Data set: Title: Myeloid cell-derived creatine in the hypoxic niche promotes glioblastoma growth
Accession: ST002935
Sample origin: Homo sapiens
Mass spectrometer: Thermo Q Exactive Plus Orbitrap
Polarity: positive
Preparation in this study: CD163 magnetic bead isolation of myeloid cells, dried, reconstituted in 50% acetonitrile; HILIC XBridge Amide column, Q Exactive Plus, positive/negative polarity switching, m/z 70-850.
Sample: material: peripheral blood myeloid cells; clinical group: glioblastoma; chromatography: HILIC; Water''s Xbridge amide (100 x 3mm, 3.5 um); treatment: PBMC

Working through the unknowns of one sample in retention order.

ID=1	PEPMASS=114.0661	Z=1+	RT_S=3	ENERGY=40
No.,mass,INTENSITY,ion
1,114.0661,999,C4H8N3O+ precursor
2,86.0712,153,C3H8N3+ (loss of CO)
3,69.0698,11,
4,68.0496,11,
5,72.0446,9,C3H6NO+ (loss of CH2N2)
$$$$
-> Likely formula C4H7N3O ([M+H]+, ion C4H8N3O+).
Possible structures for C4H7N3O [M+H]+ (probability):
Creatinine, Cn1cc(O)nc1N: 0.14
none of these: 0.86

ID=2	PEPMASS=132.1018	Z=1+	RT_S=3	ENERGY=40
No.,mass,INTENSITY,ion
1,86.0963,999,C5H12N+ (loss of CH2O2)
2,69.0699,72,C5H9+ (loss of CH5NO2)
$$$$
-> [M+H]+ of C6H13NO2; a weak lead is Isoleucine, CCC(C)C(N)C(=O)O or something close to it. Likely class: Carboxylic acids and derivatives.
Possible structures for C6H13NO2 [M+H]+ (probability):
Isoleucine, CCC(C)C(N)C(=O)O: 0.53
Leucine, CC(C)CC(N)C(=O)O: 0.09
Norleucine, CCCCC(N)C(=O)O: 0.03
none of these: 0.35

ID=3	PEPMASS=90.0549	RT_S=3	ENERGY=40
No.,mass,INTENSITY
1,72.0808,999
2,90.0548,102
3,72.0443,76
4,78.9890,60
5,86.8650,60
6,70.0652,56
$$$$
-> Ion formula C3H8NO2+; adduct and structure open. Much of the strong signal is not assigned to this ion.

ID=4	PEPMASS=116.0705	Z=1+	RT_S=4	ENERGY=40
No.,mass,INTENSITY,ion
1,70.0652,999,C4H8N+ (loss of CH2O2)
2,116.0706,322,C5H10NO2+ precursor
$$$$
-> Tentatively Proline, O=C(O)C1CCCN1 (C5H9NO2, [M+H]+). Likely class: Carboxylic acids and derivatives.
Possible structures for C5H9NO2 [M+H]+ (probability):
Proline, O=C(O)C1CCCN1: 0.61
none of these: 0.39

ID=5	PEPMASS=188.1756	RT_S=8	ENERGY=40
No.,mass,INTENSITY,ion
1,72.0808,999,C4H10N+
2,100.0756,822,C5H10NO+ (loss of C4H12N2)
3,171.1489,201,C9H19N2O+ (loss of NH3)
4,142.1223,81,C8H16NO+ (loss of CH6N2)
5,113.1105,66,
6,70.9370,52,
$$$$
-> [M+H]+ of C9H21N3O; probably N8-Acetylspermidine, CC(=O)NCCCCNCCCN or a near isomer. Likely class: Carboximidic acids and derivatives.
Possible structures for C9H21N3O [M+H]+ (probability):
N1-Acetylspermidine, CC(=O)NCCCNCCCCN: 0.30
N8-Acetylspermidine, CC(=O)NCCCCNCCCN: 0.06
none of these: 0.64

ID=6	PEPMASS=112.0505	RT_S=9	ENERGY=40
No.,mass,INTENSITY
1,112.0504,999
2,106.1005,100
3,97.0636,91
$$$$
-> Ion formula C4H6N3O+; adduct and structure open. This scan alone may not settle the call.

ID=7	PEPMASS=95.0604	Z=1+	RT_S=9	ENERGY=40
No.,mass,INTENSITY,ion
1,54.0342,999,C3H4N+ (loss of C2H3N)
2,95.0604,74,C5H7N2+ precursor
3,60.5542,43,
4,66.0018,42,
5,61.5490,41,
$$$$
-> Ion formula C5H7N2+; adduct and structure open. This scan alone may not settle the call.

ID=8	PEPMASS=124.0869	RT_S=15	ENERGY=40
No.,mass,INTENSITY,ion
1,124.0869,999,C6H10N3+ precursor
2,83.0604,45,C4H7N2+ (loss of C2H3N)
3,64.8966,13,
$$$$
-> Ion formula C6H10N3+; adduct and structure open. This scan alone may not settle the call.

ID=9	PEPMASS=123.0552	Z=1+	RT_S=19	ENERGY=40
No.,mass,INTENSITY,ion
1,123.0553,999,C6H7N2O+ precursor
2,80.0496,83,C5H6N+ (loss of HNCO)
3,96.0444,27,C5H6NO+ (loss of HCN)
4,70.0129,11,
5,65.9341,10,
6,53.9321,9,
7,50.9796,9,
8,97.8742,9,
$$$$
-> Tentatively Nicotinamide, NC(=O)c1cccnc1 (C6H6N2O, [M+H]+).
Possible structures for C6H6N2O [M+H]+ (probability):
Nicotinamide, NC(=O)c1cccnc1: 0.61
Isonicotinamide, NC(=O)c1ccncc1: 0.33
none of these: 0.06

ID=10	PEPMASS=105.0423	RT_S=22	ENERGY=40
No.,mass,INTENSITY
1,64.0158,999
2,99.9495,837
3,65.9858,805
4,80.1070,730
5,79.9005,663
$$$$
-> Best ion formula, uncertain: C4H6N2Na+.

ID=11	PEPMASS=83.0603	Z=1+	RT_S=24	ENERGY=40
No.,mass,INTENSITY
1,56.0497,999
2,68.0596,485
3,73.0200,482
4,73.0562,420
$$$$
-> Likely formula C4H6N2 ([M+H]+, ion C4H7N2+). Much of the strong signal is not assigned to this ion.

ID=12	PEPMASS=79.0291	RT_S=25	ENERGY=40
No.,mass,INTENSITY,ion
1,52.0185,999,C3H2N+ (loss of HCN)
2,79.0291,63,C4H3N2+ precursor
$$$$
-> Likely formula C4H2N2 ([M+H]+, ion C4H3N2+). This scan alone may not settle the call.

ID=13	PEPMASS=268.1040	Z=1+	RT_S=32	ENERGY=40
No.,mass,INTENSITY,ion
1,136.0618,999,C5H6N5+
$$$$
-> Ion formula C10H14N5O4+; adduct and structure open.
Possible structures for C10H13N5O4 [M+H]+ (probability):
2-(hydroxymethyl)-5-(2-imino-1H-purin-9-yl)oxolane-3,4-diol, N=c1nc2c(c[nH]1)ncn2C1OC(CO)C(O)C1O: 0.14
Adenosine, Nc1ncnc2c1ncn2C1OC(CO)C(O)C1O: 0.08
2-(6-aminopurin-9-yl)oxane-3,4,5-triol, Nc1ncnc2c1ncn2C1OCC(O)C(O)C1O: 0.05
none of these: 0.73

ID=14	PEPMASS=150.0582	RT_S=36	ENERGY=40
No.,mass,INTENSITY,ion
1,56.0496,999,C3H6N+ (loss of C2H6O2S)
2,104.0526,469,C4H10NS+ (loss of CH2O2)
3,133.0313,434,C5H9O2S+ (loss of NH3)
$$$$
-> Likely formula C5H11NO2S ([M+H]+, ion C5H12NO2S+). Likely class: Carboxylic acids and derivatives.
Possible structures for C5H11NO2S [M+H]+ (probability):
Methionine, CSCCC(N)C(=O)O: 0.41
2-(aminomethylsulfanyl)butanoic acid, CCC(SCN)C(=O)O: 0.06
none of these: 0.53

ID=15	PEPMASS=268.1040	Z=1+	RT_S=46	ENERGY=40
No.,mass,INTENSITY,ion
1,136.0617,999,C5H6N5+
$$$$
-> [M+H]+ of C10H13N5O4; a weak lead is Adenosine, Nc1ncnc2c1ncn2C1OC(CO)C(O)C1O or something close to it.
Possible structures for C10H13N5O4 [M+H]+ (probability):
Adenosine, Nc1ncnc2c1ncn2C1OC(CO)C(O)C1O: 0.15
2-(6-aminopurin-9-yl)oxane-3,4,5-triol, Nc1ncnc2c1ncn2C1OCC(O)C(O)C1O: 0.08
none of these: 0.77

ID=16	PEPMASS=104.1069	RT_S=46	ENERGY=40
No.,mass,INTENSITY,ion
1,104.1069,999,C5H14NO+ precursor
2,58.0654,141,C3H8N+ (loss of C2H6O)
3,60.0810,130,C3H10N+ (loss of C2H4O)
4,87.0440,59,
5,86.0599,14,
6,69.0336,12,
7,92.9919,10,
$$$$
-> Tentatively Choline, C[N+](C)(C)CCO (C5H14NO, [M]+). Likely class: Organonitrogen compounds.
Possible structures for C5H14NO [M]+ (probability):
Choline, C[N+](C)(C)CCO: 0.59
none of these: 0.41

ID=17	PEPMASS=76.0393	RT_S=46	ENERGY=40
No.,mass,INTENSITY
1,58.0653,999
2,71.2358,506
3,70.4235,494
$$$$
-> Ion formula C2H6NO2+; adduct and structure open. This scan alone may not settle the call. Much of the strong signal is not assigned to this ion.

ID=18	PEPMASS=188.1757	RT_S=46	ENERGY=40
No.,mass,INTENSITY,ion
1,72.0808,999,C4H10N+
2,100.0756,817,C5H10NO+ (loss of C4H12N2)
3,171.1494,92,C9H19N2O+ (loss of NH3)
4,53.8956,70,
$$$$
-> [M+H]+ of C9H21N3O; probably N1-Acetylspermidine, CC(=O)NCCCNCCCCN or a near isomer. Likely class: Carboximidic acids and derivatives.
Possible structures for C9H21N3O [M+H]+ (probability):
N1-Acetylspermidine, CC(=O)NCCCNCCCCN: 0.35
none of these: 0.65

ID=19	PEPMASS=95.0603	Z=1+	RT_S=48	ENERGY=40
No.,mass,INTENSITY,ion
1,54.0342,999,C3H4N+ (loss of C2H3N)
2,95.0598,84,C5H7N2+ precursor
3,73.8457,62,
4,62.2710,52,
5,80.5165,49,
6,57.5903,49,
7,56.5455,46,
8,50.6157,43,
$$$$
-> Ion formula C5H7N2+; adduct and structure open. This scan alone may not settle the call.
